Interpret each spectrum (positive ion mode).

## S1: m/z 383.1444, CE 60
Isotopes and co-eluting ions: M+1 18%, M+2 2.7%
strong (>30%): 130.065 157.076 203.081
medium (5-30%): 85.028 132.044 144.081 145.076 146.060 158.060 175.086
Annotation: Likely formula C17H22N2O8 ([M+H]+, ion C17H23N2O8+). (p = 0.89). Retention 1.6 min.
Annotated peaks: 203.081 C11H11N2O2+ (loss of C6H12O6); 175.086 C10H11N2O+; 158.060 C10H8NO+; 157.076 C10H9N2+; 146.060 C9H8NO+; 145.076 C9H9N2+; 144.081 C10H10N+; 132.044 C8H6NO+; 130.065 C9H8N+; 85.028 C4H5O2+

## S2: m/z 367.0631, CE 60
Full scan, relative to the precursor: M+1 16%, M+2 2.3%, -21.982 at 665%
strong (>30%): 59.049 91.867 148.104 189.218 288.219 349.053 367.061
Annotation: Composition C14H16NaO10+; not identified further. Another ion of the same compound would help confirm this. Retention 1.6 min.

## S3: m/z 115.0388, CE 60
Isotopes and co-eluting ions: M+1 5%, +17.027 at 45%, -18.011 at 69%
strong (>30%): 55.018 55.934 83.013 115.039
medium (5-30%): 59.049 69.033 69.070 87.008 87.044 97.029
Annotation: Likely formula C5H6O3 ([M+H]+, ion C5H7O3+). (p = 0.78). Retention 1.6 min.
Ranked candidates for C5H6O3 [M+H]+: CC1=C(O)C(=O)CO1, p=0.06; 1,4-dioxepin-6-one, O=C1COC=COC1, p=0.04; methyl 2-oxobut-3-enoate, C=CC(=O)C(=O)OC, p=0.03; other, p=0.87
Annotated peaks: 115.039 C5H7O3+ precursor; 97.029 C5H5O2+ (loss of H2O); 87.044 C4H7O2+ (loss of CO); 87.008 C3H3O3+ (loss of C2H4); 83.013 C4H3O2+ (loss of CH4O); 69.033 C4H5O+ (loss of CH2O2); 59.049 C3H7O+ (loss of C2O2); 55.018 C3H3O+ (loss of C2H4O2)

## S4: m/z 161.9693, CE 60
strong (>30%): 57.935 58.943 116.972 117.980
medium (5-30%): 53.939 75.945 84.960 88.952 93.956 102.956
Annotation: Reads as inorganic or metal-containing ion. (p = 0.80) The spectrum may be mixed. Retention 1.6 min.

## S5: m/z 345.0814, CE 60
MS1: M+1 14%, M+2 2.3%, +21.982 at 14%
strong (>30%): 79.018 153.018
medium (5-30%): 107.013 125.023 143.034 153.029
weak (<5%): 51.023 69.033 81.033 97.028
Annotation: [M+H]+ of C14H16O10, probably Theogallin, O=C(OC1CC(O)(C(=O)O)CC(O)C1O)c1cc(O)c(O)c(O)c1. Class: Organooxygen compounds. (p = 0.72). Retention 1.6 min.
Ranked candidates for C14H16O10 [M+H]+: Theogallin, O=C(OC1CC(O)(C(=O)O)CC(O)C1O)c1cc(O)c(O)c(O)c1, p=0.72; 4-O-Galloylquinic acid, O=C(OC1C(O)CC(O)(C(=O)O)CC1O)c1cc(O)c(O)c(O)c1, p=0.11; O=C(OC1(C(=O)O)CC(O)C(O)C(O)C1)c1cc(O)c(O)c(O)c1, p=0.10; O=C(O)C1(O)CC(O)C(O)C(O)(C(=O)c2cc(O)c(O)c(O)c2)C1, p=0.04; other, p=0.03
Annotated peaks: 153.018 C7H5O4+ (piece *C(=O)c1cc(O)c(O)c(O)c1); 143.034 C6H7O4+; 125.023 C6H5O3+ (piece *c1cc(O)c(O)c(O)c1); 97.028 C5H5O2+; 79.018 C5H3O+

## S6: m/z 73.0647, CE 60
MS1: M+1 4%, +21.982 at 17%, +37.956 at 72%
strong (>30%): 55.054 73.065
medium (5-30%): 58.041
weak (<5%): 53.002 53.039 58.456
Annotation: Likely formula C4H8O ([M+H]+, ion C4H9O+). Class: Organooxygen compounds. (p = 0.95). Retention 1.6 min.
Ranked candidates for C4H8O [M+H]+: Butanone, CCC(C)=O, p=0.30; 2-methylpropanal, CC(C)C=O, p=0.11; other, p=0.59
Annotated peaks: 73.065 C4H9O+ precursor; 55.054 C4H7+ (loss of H2O)

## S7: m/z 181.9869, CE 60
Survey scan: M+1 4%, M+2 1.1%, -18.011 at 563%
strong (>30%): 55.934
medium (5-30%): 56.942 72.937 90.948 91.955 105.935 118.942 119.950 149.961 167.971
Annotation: Reads as inorganic or metal-containing ion. (p = 0.80). Retention 1.7 min.

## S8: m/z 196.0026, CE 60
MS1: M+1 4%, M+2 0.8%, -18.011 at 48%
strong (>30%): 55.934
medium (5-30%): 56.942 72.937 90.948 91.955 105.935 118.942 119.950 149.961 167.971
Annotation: Reads as inorganic or metal-containing ion. (p = 0.80). Retention 1.7 min.

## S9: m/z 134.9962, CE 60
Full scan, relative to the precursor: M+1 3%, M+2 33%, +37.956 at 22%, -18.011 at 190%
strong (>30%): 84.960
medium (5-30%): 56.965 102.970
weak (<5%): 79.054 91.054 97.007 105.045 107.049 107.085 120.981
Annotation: Likely calcium adduct ion: CaC2H7O4+. (p = 0.78). Retention 1.7 min.

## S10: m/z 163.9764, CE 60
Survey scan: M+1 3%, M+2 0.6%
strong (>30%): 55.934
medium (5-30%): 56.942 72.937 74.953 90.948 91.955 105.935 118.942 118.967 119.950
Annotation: Reads as inorganic or metal-containing ion. (p = 0.80). Retention 1.8 min.

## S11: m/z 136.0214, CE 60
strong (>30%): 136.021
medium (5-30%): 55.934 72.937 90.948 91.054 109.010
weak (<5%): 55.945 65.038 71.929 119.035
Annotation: Composition C7H6NS+; not identified further. The spectrum may be mixed. Retention 1.8 min.

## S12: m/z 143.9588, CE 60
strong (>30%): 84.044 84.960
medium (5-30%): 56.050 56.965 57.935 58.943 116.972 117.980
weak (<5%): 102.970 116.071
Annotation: Reads as inorganic or metal-containing ion. (p = 0.80) The spectrum may be mixed. Retention 1.8 min.

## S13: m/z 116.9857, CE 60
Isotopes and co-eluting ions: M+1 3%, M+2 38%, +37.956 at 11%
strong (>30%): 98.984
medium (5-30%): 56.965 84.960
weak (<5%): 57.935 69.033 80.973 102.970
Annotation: Reads as inorganic or metal-containing ion. (p = 0.80). Retention 1.8 min.

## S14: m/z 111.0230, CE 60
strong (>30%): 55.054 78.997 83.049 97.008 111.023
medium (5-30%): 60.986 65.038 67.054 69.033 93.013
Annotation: Neutral losses: CH4O to 78.997. The spectrum may be mixed. Retention 1.8 min.

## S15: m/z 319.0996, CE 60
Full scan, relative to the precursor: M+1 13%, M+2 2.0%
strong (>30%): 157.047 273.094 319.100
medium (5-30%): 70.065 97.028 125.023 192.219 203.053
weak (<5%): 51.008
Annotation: Neutral losses: CH2O2 to 273.094, C6H10O5 to 157.047. Fragments with one fitting formula: 125.023 C6H5O3+, 97.028 C5H5O2+, 70.065 C4H8N+. Retention 1.8 min.

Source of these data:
Organism or sample type: Quercus ilex
Instrument: Thermo Q Exactive Orbitrap
Treatment: control (watered, not inoculated)
Material: leaf
Method: positive mode
Time: day 12
Run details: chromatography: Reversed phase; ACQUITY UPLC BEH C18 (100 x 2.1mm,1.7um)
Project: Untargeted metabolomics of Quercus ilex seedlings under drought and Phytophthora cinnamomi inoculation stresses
